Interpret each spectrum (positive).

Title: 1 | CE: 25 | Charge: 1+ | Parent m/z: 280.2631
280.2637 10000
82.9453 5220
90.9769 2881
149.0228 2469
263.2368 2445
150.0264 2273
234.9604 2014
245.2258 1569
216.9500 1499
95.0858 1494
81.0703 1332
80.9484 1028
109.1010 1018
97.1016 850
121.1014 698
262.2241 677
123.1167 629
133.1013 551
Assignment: Composition C18H34NO+; not identified further. This ion alone may not settle the call. RT = 5.0 min

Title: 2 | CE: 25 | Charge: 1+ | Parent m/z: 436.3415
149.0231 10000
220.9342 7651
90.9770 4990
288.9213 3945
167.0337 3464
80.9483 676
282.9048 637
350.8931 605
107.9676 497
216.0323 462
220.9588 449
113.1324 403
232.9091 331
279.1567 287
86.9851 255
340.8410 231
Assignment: Ion formula probably C26H46NO4+. This scan alone may not settle the call. Some main peaks are unassigned, so the spectrum may be mixed. RT = 5.0 min

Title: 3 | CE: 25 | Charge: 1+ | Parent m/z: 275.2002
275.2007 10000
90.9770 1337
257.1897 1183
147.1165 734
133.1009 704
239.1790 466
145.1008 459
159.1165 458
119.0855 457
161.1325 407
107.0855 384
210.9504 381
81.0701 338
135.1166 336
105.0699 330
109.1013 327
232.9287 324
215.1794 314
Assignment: Composition C18H27O2+; not identified further. RT = 5.0 min.
Assigned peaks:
m/z 81.0701 C6H9+
m/z 105.0699 C8H9+
m/z 107.0855 C8H11+
m/z 109.1013 C8H13+
m/z 119.0855 C9H11+
m/z 133.1009 C10H13+
m/z 135.1166 C10H15+
m/z 145.1008 C11H13+
m/z 147.1165 C11H15+
m/z 159.1165 C12H15+
m/z 161.1325 C12H17+
m/z 215.1794 C16H23+ loss of C2H4O2
m/z 239.1790 C18H23+ loss of 2 H2O
m/z 257.1897 C18H25O+ loss of H2O
m/z 275.2007 precursor

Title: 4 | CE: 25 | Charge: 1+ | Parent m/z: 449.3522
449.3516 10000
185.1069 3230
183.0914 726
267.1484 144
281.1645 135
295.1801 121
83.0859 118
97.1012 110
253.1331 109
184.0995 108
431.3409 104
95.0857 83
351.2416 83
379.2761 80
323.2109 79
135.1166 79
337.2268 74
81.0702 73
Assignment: Probably FA 18:1 amide of n-phenyl-1,4-benzenediamine, C30H44N2O, as [M+H]+. RT = 5.0 min.
Assigned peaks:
m/z 183.0914 C12H11N2+
m/z 185.1069 C12H13N2+
m/z 281.1645 C18H21N2O+
m/z 449.3516 precursor

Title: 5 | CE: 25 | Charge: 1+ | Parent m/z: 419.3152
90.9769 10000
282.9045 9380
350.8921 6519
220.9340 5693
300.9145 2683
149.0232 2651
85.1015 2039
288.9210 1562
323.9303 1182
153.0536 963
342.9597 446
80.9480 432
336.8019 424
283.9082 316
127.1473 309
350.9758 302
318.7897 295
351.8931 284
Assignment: Composition C26H43O4+; not identified further. Some main peaks are unassigned, so the spectrum may be mixed. The spectrum may be mixed. RT = 5.0 min

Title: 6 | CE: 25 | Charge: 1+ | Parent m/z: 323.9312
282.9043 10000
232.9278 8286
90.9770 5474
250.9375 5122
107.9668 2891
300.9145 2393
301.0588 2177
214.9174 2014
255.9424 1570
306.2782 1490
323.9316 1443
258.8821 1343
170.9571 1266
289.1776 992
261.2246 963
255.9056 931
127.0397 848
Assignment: Likely inorganic or metal-containing ion. RT = 5.0 min

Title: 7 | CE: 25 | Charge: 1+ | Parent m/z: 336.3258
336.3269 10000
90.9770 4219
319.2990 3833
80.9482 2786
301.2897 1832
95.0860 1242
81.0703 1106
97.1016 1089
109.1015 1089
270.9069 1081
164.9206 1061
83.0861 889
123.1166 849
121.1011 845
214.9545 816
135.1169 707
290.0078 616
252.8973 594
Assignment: Composition C22H42NO+; not identified further. This scan alone may not settle the call. RT = 5.0 min.
Assigned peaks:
m/z 81.0703 C6H9+
m/z 83.0861 C6H11+
m/z 95.0860 C7H11+
m/z 97.1016 C7H13+
m/z 109.1015 C8H13+
m/z 121.1011 C9H13+
m/z 123.1166 C9H15+
m/z 135.1169 C10H15+
m/z 301.2897 C22H37+ loss of H2O + NH3
m/z 319.2990 C22H39O+ loss of NH3
m/z 336.3269 precursor

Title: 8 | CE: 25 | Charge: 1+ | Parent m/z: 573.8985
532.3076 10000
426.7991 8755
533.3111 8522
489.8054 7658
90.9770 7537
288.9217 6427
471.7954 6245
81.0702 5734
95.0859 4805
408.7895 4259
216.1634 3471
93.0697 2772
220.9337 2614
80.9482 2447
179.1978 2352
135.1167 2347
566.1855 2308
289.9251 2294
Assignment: Likely inorganic or metal-containing ion. This scan alone may not settle the call. RT = 5.0 min

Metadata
Source: Homo sapiens
Acquired on: ABI Sciex 6600 TripleTOF
Material: Cultured cells
Strain: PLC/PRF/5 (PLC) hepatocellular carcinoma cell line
Genotype: wild type
Sample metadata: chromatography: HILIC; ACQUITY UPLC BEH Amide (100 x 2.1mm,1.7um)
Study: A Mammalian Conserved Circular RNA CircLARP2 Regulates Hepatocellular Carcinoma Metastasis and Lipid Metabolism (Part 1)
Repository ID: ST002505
